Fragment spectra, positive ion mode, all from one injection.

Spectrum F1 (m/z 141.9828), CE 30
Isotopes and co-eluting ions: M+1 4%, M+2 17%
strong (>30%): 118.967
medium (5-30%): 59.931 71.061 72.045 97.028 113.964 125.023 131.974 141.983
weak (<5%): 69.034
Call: Likely copper adduct ion: CuC6H7+. Eluted at 659 s.

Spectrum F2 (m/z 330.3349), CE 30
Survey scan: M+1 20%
strong (>30%): 330.335 [C20H44NO2+ (precursor)]
weak (<5%): 57.071 [C4H9+] 70.066 71.086 [C5H11+] 85.101 [C6H13+] 88.076 102.091 106.086 312.324 313.327
Call: Composition C20H44NO2+; not identified further. Eluted at 663 s.

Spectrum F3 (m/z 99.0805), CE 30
strong (>30%): 81.070 [C6H9+]
medium (5-30%): 55.055 [C4H7+] 57.034 [C3H5O+] 79.055 82.073 83.013 99.081 [C6H11O+ (precursor)]
weak (<5%): 55.019 [C3H3O+] 71.050 [C4H7O+]
Call: C6H11O+; most likely C6H10O as [M+H]+. No structure assigned. The spectrum may be mixed. Eluted at 533 s.
Structure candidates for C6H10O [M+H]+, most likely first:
- Cyclohexanone, O=C1CCCCC1 (25%)
- 3-methylcyclopentanone, CC1CCC(=O)C1 (8%)
- 4-hexen-3-one, CC=CC(=O)CC (7%)
- not listed (60%)

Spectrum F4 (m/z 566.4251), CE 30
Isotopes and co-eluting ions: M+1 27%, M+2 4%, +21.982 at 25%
strong (>30%): 548.415 [C30H54N5O4+] 566.425 [C30H56N5O5+ (precursor)]
medium (5-30%): 96.081 [C6H10N+] 114.091 [C6H12NO+] 209.164 [C12H21N2O+] 226.191 [C12H24N3O+] 228.159 [C12H22NO3+] 322.248 [C18H32N3O2+] 435.331 549.418
Call: [M+H]+ of C30H55N5O5; best candidate, uncertain: O=C1CCCCCNC(=O)CCCCCNC(=O)CCCCCNC(=O)CCCCCNC(=O)CCCCCN1. Eluted at 527 s.
Structure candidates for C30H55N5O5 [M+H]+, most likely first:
- O=C1CCCCCNC(=O)CCCCCNC(=O)CCCCCNC(=O)CCCCCNC(=O)CCCCCN1 (58%)
- not listed (42%)

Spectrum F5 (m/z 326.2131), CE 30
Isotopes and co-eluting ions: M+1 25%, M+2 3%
strong (>30%): 81.070 [C6H9+] 95.086 [C7H11+] 109.101 [C8H13+] 121.101 [C9H13+] 122.027 [C3H8NO2S+] 149.132 [C11H17+]
medium (5-30%): 69.070 [C5H9+ (*CC=C(C)C)] 98.984 123.117 [C9H15+ (*C=C(C)CCC=C(C)C)] 135.116 [C10H15+]
Call: [M+H]+ of C18H31NO2S, probably S-farnesylcysteine, CC(C)=CCCC(C)=CCCC(C)=CCSCC(N)C(=O)O. Eluted at 655 s.
Structure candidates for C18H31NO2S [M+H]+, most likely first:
- S-farnesylcysteine, CC(C)=CCCC(C)=CCCC(C)=CCSCC(N)C(=O)O (70%)
- CC(C)=CCCC(C)=CCCC(C)=CCNC(CS)C(=O)O (8%)
- not listed (22%)

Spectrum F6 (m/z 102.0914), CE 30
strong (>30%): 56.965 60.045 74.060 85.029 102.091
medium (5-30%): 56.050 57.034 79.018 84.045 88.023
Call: Composition C5H12NO+; not identified further. The spectrum may be mixed. Eluted at 582 s.

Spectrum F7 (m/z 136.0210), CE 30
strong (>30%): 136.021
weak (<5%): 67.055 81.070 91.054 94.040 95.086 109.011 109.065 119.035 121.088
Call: Composition C7H6NS+; not identified further. The spectrum may be mixed. Eluted at 634 s.

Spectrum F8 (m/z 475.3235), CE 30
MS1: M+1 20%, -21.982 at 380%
strong (>30%): 475.324 [C24H44N4NaO4+ (precursor)]
weak (<5%): 52.926 70.065 [C4H8N+] 72.081 [C4H10N+] 86.097 [C5H12N+] 90.055 [C3H8NO2+] 123.117 [C9H15+] 147.076 [C5H11N2O3+] 155.081 [C7H11N2O2+] 202.107 [C9H16NO4+]
Call: [M+Na]+ of C24H44N4O4; best candidate, uncertain: O=C1CCCCCNC(=O)CCCCCNC(=O)CCCCCNC(=O)CCCCCN1. Another ion of the same compound would help confirm this. Eluted at 520 s.

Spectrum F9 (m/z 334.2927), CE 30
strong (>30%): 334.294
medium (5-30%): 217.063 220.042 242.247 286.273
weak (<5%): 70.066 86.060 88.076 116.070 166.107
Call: C18H40NO4+; most likely C18H39NO4 as [M+H]+. No structure assigned. Eluted at 615 s.

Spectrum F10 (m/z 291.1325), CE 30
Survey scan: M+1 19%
strong (>30%): 146.060 [C9H8NO+] 188.070 [C11H10NO2+]
medium (5-30%): 132.080 [C9H10N+] 144.080 [C10H10N+] 189.073 245.127 [C14H17N2O2+] 291.133 [C15H19N2O4+ (precursor)]
weak (<5%): 160.060 [C6H10NO4+]
Call: C15H19N2O4+; most likely C15H18N2O4 as [M+H]+. No structure assigned. Eluted at 515 s.
Structure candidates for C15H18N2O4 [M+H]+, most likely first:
- CC(CC(=O)O)NC(Cc1c[nH]c2ccccc12)C(=O)O (18%)
- COC(=O)C(C)NC(Cc1c[nH]c2ccccc12)C(=O)O (in silico) (9%)
- not listed (73%)

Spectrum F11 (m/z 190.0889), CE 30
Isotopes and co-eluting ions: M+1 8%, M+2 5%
strong (>30%): 58.996 [C2H3S+] 86.097 [C5H12N+] 101.042 [C5H9S+] 144.084 [C7H14NS+] 173.062 [C8H13O2S+] 190.089 [C8H16NO2S+ (precursor)]
medium (5-30%): 67.055 [C5H7+] 76.022 [C2H6NS+] 86.990 [C3H3OS+] 105.001 [C3H5O2S+]
Call: [M+H]+ of C8H15NO2S; best candidate, uncertain: 2-(2-methylpropyl)-1,3-thiazolidine-4-carboxylic acid, CC(C)CC1NC(C(=O)O)CS1. Class: Carboxylic acids and derivatives. Eluted at 509 s.
Structure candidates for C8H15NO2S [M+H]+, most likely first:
- 2-(2-methylpropyl)-1,3-thiazolidine-4-carboxylic acid, CC(C)CC1NC(C(=O)O)CS1 (65%)
- 2-butan-2-yl-1,3-thiazolidine-4-carboxylic acid, CCC(C)C1NC(C(=O)O)CS1 (5%)
- not listed (30%)

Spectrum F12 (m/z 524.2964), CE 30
strong (>30%): 104.107 [C5H14NO+] 184.073 [C5H15NO4P+]
medium (5-30%): 86.097 [C5H12N+] 185.076 186.077 339.288 506.358
weak (<5%): 125.000 [C2H6O4P+]
Call: A weak lead: PC 16:1;O, C24H46NO9P, [M+H]+. The spectrum may be mixed. Eluted at 650 s.

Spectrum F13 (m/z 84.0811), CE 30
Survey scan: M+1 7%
strong (>30%): 56.050 [C3H6N+]
medium (5-30%): 53.003 67.055 [C5H7+] 84.081 [C5H10N+ (precursor)]
Call: C5H10N+; most likely C5H9N as [M+H]+. No structure assigned. Eluted at 596 s.
Structure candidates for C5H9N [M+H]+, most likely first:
- Pentanenitrile, CCCCC#N (31%)
- 2-methyl-3-methylideneazetidine, C=C1CNC1C (4%)
- not listed (65%)

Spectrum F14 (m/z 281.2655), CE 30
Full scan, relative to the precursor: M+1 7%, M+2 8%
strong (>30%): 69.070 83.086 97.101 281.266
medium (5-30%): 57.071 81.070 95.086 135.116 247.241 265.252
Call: A weak lead: SPB 18:2;O2, C18H35NO2, [M+H-H2O]+. The selected precursor is its M+1 isotope peak. Eluted at 634 s.

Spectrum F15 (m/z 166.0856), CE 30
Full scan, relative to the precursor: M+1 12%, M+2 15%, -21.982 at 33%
strong (>30%): 120.081 [C8H10N+ phenylalanine immonium]
medium (5-30%): 84.960 121.084 142.966 166.085 [C9H12NO2+ (precursor)]
Call: [M+H]+ of C9H11NO2, probably Phenylalanine, NC(Cc1ccccc1)C(=O)O. Eluted at 574 s.
Structure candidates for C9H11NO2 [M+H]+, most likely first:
- Phenylalanine, NC(Cc1ccccc1)C(=O)O (89%)
- not listed (11%)

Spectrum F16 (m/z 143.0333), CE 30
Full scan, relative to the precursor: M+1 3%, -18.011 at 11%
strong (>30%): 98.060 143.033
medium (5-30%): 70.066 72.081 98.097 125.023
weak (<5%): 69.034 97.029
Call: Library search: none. No confident formula. Mass differences fit H2O to 125.023. Low-mass fragments fit 125.023 C6H5O3+, 97.029 C5H5O2+, 69.034 C4H5O+. Eluted at 511 s.

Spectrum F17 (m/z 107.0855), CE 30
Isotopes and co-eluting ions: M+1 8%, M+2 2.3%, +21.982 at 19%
strong (>30%): 79.055 [C6H7+] 80.050 91.054 [C7H7+] 105.070 107.086 [C8H11+ (precursor)]
medium (5-30%): 65.039 [C5H5+] 85.007 92.058
weak (<5%): 95.049
Call: Best ion formula, uncertain: C8H11+. Eluted at 533 s.

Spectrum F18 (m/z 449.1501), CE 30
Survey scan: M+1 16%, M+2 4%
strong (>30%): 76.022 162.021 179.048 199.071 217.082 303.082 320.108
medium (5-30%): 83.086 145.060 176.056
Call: Likely iron adduct ion: FeC18H35NO6S+. Eluted at 540 s.

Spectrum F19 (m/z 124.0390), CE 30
strong (>30%): 124.039 [C6H6NO2+ (precursor)]
medium (5-30%): 96.045 [C5H6NO+] 97.029 [C5H5O2+] 112.039
weak (<5%): 55.055 79.055 80.050 [C5H6N+] 81.053 81.070 82.065
Call: Best ion formula, uncertain: C6H6NO2+. The spectrum may be mixed. Eluted at 548 s.

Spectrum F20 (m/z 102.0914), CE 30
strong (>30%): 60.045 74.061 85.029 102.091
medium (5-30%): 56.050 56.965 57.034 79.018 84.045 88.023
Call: Best ion formula, uncertain: C5H12NO+. The spectrum may be mixed. Eluted at 637 s.

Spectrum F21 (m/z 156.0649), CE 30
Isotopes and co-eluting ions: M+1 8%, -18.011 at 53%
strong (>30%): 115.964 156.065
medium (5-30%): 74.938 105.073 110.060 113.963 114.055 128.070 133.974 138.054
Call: Best ion formula, uncertain: C7H10NO3+. The call may need more than this one scan. Eluted at 532 s.

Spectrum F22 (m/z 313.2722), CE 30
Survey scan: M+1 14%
strong (>30%): 57.071 [C4H9+] 313.272 [C19H37O3+ (precursor)]
medium (5-30%): 57.034 [C3H5O+] 71.086 [C5H11+] 81.070 [C6H9+] 83.086 [C6H11+] 85.102 [C6H13+] 95.086 [C7H11+] 109.101 [C8H13+] 149.059
Call: Likely the lipid MG 16:0 (C19H38O4, [M+H-H2O]+). Eluted at 635 s.

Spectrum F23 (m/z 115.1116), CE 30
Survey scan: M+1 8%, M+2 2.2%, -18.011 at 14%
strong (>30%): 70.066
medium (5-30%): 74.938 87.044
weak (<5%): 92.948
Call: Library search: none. No confident formula. Low-mass fragments fit 70.066 C4H8N+. Possible markers: 70.066 (proline immonium). Eluted at 589 s.

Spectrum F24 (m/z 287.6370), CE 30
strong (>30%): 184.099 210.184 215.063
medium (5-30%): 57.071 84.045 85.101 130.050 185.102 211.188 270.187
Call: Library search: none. No confident formula. Low-mass fragments fit 85.101 C6H13+, 84.045 C4H6NO+. Possible markers: 84.045 (glutamate or glutamine fragment). The spectrum may be mixed. Eluted at 548 s.

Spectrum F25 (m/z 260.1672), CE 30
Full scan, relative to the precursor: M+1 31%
strong (>30%): 214.161 [C12H24NS+] 260.167 [C13H26NO2S+ (precursor)]
medium (5-30%): 56.050 [C3H6N+] 69.070 [C5H9+] 73.011 [C3H5S+] 83.086 [C6H11+] 90.037 [C3H8NS+] 124.112 [C8H14N+] 142.158 [C9H20N+] 173.135 [C10H21S+]
Call: C13H26NO2S+; most likely C13H25NO2S as [M+H]+. No structure assigned. Class: Carboxylic acids and derivatives. Eluted at 613 s.
Structure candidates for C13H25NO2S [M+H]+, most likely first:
- CCCCCCCCC1NC(C(=O)O)CCS1 (in silico) (8%)
- CCCCCCC=CCNC(CCS)C(=O)O (in silico) (7%)
- not listed (85%)

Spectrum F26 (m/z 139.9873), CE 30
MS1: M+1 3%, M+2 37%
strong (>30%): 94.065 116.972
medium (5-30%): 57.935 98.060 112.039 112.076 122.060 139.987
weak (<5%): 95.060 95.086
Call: Reads as inorganic or metal-containing ion. This scan alone may not settle the call. Eluted at 572 s.

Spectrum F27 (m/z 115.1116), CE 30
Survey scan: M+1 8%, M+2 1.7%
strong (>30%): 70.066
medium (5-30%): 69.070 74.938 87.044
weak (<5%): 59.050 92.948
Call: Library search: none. No confident formula. Low-mass fragments fit 70.066 C4H8N+, 69.070 C5H9+. Possible markers: 70.066 (proline immonium). Eluted at 540 s.

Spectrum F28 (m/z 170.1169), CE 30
strong (>30%): 83.086 [C6H11+] 97.101 [C7H13+] 107.086 [C8H11+] 125.096 [C8H13O+] 128.950 146.961 170.117 [C9H16NO2+ (precursor)]
medium (5-30%): 124.112 [C8H14N+] 135.080 [C9H11O+] 142.122 [C8H16NO+]
Call: Composition C9H16NO2+; not identified further. The spectrum may be mixed. Eluted at 526 s.

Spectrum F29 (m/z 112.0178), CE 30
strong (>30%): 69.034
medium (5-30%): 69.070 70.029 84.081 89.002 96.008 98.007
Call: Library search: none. No confident formula. The spectrum may be mixed. Eluted at 539 s.

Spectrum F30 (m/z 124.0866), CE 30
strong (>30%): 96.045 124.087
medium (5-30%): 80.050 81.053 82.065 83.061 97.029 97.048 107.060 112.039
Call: Best ion formula, uncertain: C6H10N3+. The spectrum may be mixed. Eluted at 574 s.

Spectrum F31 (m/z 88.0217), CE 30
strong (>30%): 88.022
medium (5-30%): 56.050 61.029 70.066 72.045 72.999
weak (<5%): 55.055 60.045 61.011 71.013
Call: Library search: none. No confident formula. Mass differences fit HCN to 61.011. Eluted at 660 s.

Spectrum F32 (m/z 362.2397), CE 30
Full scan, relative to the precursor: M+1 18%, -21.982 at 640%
strong (>30%): 362.240 [C18H33N3NaO3+ (precursor)]
weak (<5%): 81.070 [C6H9+] 102.091 [C5H12NO+] 123.116 [C9H15+] 143.093 158.096 [C11H12N+] 188.070 [C11H10NO2+] 202.053 202.106 231.111 [C11H16N2NaO2+]
Call: [M+Na]+ of C18H33N3O3, probably O=C1CCCCCNC(=O)CCCCCNC(=O)CCCCCN1. Class: Lactams. Another ion of the same compound would help confirm this. Eluted at 511 s.

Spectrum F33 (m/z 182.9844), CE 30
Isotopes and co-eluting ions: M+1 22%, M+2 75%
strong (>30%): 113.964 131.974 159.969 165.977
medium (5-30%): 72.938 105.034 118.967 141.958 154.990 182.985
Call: Reads as inorganic or metal-containing ion. Eluted at 635 s.

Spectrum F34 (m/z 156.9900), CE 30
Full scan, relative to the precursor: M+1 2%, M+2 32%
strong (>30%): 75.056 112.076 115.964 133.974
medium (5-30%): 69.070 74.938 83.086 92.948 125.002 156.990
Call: Reads as inorganic or metal-containing ion. This scan alone may not settle the call. Eluted at 568 s.

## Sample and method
Sample origin: Homo sapiens
This injection: material: colorectal cancer cells; method: positive mode, HSS T3 reversed phase; time: 72 h pyruvate deprivation; strain: RKO; treatment: nicotinamide 10 mM for 6 h, then pyruvate deprivation; genotype: wild-type
Study: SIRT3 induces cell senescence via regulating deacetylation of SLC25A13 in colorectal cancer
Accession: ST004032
